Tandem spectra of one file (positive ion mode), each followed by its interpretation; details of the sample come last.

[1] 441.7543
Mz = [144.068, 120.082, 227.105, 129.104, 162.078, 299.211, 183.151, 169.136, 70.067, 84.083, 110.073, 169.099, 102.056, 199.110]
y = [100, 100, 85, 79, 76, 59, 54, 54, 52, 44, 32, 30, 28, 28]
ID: Unknown. RT 3.2 min.

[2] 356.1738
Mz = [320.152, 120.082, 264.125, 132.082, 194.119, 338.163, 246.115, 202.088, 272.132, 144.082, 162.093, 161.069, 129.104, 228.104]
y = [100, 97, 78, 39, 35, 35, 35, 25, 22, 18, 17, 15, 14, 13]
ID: Neutral losses: H2O to 338.163, 2 H2O to 320.152. Low-mass fragments fit 144.082 C10H10N+. RT 3.2 min.

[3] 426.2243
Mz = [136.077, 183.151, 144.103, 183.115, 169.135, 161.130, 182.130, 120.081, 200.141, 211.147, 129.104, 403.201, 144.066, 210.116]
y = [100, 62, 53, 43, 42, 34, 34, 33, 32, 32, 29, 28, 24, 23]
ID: Best ion formula, uncertain: C20H32N3O7+. RT 3.2 min.
Fragment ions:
  m/z 144.066 C6H10NO3+
  m/z 182.130 C9H16N3O+
  m/z 183.151 C10H19N2O+
  m/z 210.116 C14H14N2+•

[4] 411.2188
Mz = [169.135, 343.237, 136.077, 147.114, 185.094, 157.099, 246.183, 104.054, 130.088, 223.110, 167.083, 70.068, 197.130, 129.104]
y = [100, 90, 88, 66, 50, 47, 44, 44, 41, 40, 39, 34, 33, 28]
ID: Low-mass fragments fit 169.135 C9H17N2O+. RT 3.3 min.

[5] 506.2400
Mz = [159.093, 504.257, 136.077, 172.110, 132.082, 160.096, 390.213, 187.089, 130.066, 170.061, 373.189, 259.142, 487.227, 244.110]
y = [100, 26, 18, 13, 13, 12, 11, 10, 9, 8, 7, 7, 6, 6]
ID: Low-mass fragments fit 132.082 C9H10N+, 130.066 C9H8N+. RT 3.3 min.

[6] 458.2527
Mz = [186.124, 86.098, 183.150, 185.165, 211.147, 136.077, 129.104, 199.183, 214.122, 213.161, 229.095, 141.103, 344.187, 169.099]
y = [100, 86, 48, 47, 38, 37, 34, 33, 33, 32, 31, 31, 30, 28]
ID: Low-mass fragments fit 141.103 C7H13N2O+. RT 3.3 min.

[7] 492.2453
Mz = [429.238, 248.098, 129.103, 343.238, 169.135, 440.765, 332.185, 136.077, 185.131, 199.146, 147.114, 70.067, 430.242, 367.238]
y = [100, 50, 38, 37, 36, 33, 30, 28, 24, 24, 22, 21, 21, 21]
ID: Best ion formula, uncertain: C23H34N5O7+. The call may need more than this one scan. RT 3.3 min.
Candidates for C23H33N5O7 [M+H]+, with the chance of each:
  CC(C)C(NC(=O)C(N)CO)C(=O)NC(C(=O)NC(Cc1c[nH]c2ccccc12)C(=O)O)C(C)O (in silico) 11%
  something else 89%
Fragment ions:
  m/z 147.114 C6H15N2O2+
  m/z 169.135 C9H17N2O+
  m/z 199.146 C10H19N2O2+

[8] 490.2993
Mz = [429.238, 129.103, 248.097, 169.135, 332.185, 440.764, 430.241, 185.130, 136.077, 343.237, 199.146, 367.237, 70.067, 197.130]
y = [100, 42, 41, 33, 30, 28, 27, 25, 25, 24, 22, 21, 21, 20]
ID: Low-mass fragments fit 169.135 C9H17N2O+. RT 3.3 min.

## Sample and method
Source given for the study: food metagenome
Mass spectrometer: maXis
Method: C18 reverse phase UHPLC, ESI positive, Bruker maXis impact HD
Setting: solid material, frozen
Material: Kiwi_fruit_raw
Food category: food_source_plant
Extract: ethanol-water (19:1)
Title: GFOP - Food - Beverage - Data set 1
